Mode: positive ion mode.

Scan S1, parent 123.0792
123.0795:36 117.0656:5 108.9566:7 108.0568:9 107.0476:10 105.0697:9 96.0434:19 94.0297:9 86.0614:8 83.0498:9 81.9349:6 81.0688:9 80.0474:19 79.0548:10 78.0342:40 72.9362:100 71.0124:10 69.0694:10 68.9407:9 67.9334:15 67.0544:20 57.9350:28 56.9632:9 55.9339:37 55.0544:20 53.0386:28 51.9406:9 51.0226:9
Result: Best ion formula, uncertain: C8H11O+. A better scan would help confirm this. Some main peaks are unassigned, so the spectrum may be mixed. Elutes at 1488 s.

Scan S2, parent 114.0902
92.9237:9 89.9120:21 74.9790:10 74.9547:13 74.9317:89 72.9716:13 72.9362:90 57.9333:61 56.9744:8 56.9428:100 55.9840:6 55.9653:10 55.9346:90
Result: Best ion formula, uncertain: C6H12NO+. Some main peaks are unassigned, so the spectrum may be mixed. Elutes at 1491 s.

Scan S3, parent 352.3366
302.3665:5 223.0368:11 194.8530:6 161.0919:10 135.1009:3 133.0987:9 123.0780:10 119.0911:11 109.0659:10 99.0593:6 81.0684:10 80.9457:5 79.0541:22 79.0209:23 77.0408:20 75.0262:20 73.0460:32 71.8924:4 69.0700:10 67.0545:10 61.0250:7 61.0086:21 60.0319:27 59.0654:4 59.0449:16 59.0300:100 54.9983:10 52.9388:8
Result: Fragments with one fitting formula: 79.0541 C6H7+, 69.0700 C5H9+, 67.0545 C5H7+. Elutes at 1501 s.

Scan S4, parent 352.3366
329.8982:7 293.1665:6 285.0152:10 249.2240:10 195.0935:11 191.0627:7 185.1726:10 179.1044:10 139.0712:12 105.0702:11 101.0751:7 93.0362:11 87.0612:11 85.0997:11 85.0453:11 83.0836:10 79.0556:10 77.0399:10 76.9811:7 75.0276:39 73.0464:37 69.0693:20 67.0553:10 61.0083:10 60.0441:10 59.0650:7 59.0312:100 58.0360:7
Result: Fragments with one fitting formula: 85.0997 C6H13+, 69.0693 C5H9+, 60.0441 C2H6NO+. Elutes at 1510 s.

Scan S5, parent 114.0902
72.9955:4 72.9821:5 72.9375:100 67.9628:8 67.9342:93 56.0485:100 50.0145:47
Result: Likely formula C6H11NO ([M+H]+, ion C6H12NO+). Some main peaks are unassigned, so the spectrum may be mixed. Elutes at 1497 s.

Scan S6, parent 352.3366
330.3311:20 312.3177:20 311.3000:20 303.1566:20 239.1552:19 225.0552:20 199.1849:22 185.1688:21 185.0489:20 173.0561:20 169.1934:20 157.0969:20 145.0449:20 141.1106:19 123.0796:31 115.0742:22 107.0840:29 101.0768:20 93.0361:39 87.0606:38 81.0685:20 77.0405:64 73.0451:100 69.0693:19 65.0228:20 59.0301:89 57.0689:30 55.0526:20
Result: Fragments with one fitting formula: 107.0840 C8H11+, 81.0685 C6H9+, 69.0693 C5H9+, 57.0689 C4H9+. Elutes at 1503 s.

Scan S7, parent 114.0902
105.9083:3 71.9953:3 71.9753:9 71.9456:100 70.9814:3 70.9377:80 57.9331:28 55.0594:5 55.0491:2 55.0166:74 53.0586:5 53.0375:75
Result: Composition C6H12NO+; not identified further. Some main peaks are unassigned, so the spectrum may be mixed. Elutes at 1505 s.

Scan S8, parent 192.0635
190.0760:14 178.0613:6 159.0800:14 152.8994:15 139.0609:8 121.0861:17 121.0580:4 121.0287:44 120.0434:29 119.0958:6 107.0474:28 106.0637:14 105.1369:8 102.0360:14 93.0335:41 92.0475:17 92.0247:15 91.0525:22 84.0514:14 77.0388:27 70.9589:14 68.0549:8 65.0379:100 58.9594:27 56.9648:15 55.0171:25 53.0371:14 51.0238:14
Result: Likely formula C10H9NO3 ([M+H]+, ion C10H10NO3+). Elutes at 1487 s.
Assigned peaks: m/z 53.0371 C4H5+; m/z 55.0171 C3H3O+; m/z 65.0379 C5H5+; m/z 77.0388 C6H5+; m/z 91.0525 C7H7+; m/z 92.0247 C6H4O+•; m/z 93.0335 C6H5O+ (loss of C4H5NO2); m/z 106.0637 C7H8N+ (loss of C3H2O3); m/z 107.0474 C7H7O+ (loss of C3H3NO2); m/z 120.0434 C7H6NO+ (loss of C3H4O2)

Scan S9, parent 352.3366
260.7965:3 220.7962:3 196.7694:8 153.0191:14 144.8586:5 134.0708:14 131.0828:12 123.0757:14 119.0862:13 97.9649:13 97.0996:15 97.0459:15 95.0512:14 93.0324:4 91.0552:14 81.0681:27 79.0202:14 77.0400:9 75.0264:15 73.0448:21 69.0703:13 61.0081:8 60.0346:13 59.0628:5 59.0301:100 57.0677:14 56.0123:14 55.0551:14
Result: Fragments with one fitting formula: 97.0996 C7H13+, 69.0703 C5H9+, 56.0123 C2H2NO+. Elutes at 1504 s.

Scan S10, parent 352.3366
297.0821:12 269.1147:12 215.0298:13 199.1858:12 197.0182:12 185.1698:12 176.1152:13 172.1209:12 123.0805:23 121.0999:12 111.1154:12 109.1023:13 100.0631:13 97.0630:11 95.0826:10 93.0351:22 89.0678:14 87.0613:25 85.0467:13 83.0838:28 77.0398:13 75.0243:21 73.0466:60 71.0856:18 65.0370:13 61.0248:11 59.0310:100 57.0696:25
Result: Fragments with one fitting formula: 123.0805 C8H11O+, 121.0999 C9H13+, 111.1154 C8H15+, 83.0838 C6H11+, 71.0856 C5H11+, 57.0696 C4H9+. Elutes at 1494 s.

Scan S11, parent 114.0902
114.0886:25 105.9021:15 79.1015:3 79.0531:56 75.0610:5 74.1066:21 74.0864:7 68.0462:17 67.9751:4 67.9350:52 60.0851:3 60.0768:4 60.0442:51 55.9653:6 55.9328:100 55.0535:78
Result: Likely formula C6H11NO ([M+H]+, ion C6H12NO+). Elutes at 1509 s.

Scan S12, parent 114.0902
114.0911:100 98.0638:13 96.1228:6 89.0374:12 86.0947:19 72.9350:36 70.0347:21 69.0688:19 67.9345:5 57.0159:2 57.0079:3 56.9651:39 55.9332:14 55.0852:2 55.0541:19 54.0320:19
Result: Likely formula C6H11NO ([M+H]+, ion C6H12NO+). Elutes at 1491 s.

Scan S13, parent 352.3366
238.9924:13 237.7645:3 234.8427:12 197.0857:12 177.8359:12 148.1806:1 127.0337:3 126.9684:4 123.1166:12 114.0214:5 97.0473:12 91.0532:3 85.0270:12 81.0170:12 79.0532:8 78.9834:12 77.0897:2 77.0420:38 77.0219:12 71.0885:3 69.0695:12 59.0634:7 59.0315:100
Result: Fragments with one fitting formula: 123.1166 C9H15+, 85.0270 C4H5O2+, 79.0532 C6H7+, 77.0219 C2H5O3+, 69.0695 C5H9+. Elutes at 1494 s.

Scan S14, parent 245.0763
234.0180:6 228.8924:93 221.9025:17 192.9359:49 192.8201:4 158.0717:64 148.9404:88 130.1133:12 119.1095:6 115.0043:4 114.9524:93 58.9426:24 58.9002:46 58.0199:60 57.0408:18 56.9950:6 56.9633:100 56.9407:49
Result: Best ion formula, uncertain: C12H14NaO4+. A better scan would help confirm this. Some main peaks are unassigned, so the spectrum may be mixed. Elutes at 1493 s.

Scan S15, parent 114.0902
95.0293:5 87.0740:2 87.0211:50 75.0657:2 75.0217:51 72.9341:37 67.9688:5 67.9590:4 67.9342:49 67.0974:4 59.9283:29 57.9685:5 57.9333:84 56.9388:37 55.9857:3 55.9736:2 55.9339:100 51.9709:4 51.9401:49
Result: Best ion formula, uncertain: C6H12NO+. Some main peaks are unassigned, so the spectrum may be mixed. Elutes at 1510 s.

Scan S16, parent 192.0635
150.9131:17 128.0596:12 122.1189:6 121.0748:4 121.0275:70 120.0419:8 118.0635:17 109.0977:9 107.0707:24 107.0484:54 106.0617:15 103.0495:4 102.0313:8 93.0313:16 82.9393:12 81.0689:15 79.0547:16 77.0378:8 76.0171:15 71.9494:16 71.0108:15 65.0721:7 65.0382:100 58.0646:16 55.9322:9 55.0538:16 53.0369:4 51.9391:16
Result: Likely formula C10H9NO3 ([M+H]+, ion C10H10NO3+). Elutes at 1499 s.
Assigned peaks: m/z 55.0538 C4H7+; m/z 65.0382 C5H5+; m/z 77.0378 C6H5+; m/z 107.0484 C7H7O+ (loss of C3H3NO2); m/z 118.0635 C8H8N+ (loss of C2H2O3); m/z 121.0275 C7H5O2+ (loss of C3H5NO)

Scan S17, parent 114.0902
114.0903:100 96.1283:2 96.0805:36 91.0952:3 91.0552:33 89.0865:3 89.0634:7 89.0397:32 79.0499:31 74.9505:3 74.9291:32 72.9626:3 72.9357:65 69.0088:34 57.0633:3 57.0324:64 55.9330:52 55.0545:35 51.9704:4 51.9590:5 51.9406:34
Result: Likely formula C6H11NO ([M+H]+, ion C6H12NO+). Some main peaks are unassigned, so the spectrum may be mixed. Elutes at 1497 s.

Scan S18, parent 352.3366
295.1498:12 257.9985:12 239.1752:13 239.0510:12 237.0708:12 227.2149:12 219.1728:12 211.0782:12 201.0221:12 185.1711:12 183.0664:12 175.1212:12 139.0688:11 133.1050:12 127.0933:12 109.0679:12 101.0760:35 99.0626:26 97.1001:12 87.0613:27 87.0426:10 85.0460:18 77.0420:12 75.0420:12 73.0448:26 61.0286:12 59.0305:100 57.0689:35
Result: Fragments with one fitting formula: 97.1001 C7H13+, 87.0426 C4H7O2+, 61.0286 C2H5O2+, 57.0689 C4H9+. Elutes at 1484 s.

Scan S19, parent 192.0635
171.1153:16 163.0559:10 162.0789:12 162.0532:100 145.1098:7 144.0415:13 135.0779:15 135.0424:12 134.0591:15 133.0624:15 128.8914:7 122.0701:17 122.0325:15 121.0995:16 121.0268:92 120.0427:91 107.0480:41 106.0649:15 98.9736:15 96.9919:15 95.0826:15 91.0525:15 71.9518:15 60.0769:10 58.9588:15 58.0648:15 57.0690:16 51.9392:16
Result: Likely formula C10H9NO3 ([M+H]+, ion C10H10NO3+). Elutes at 1498 s.
Assigned peaks: m/z 91.0525 C7H7+; m/z 96.9919 C4HO3+ (loss of C6H9N); m/z 106.0649 C7H8N+ (loss of C3H2O3); m/z 107.0480 C7H7O+ (loss of C3H3NO2); m/z 120.0427 C7H6NO+ (loss of C3H4O2); m/z 121.0268 C7H5O2+ (loss of C3H5NO); m/z 134.0591 C8H8NO+ (loss of C2H2O2); m/z 135.0424 C8H7O2+ (loss of C2H3NO); m/z 162.0532 C9H8NO2+ (loss of CH2O)

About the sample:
Species: Brachypodium distachyon
MS platform: 6520 Quadrupole Time-of-Flight LC/MS
Study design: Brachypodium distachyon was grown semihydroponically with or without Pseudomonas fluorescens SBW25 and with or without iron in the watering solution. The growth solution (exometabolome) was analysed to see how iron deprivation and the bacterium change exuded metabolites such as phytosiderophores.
Material: plant growth solution
Strain: Bd21 and SBW25
Data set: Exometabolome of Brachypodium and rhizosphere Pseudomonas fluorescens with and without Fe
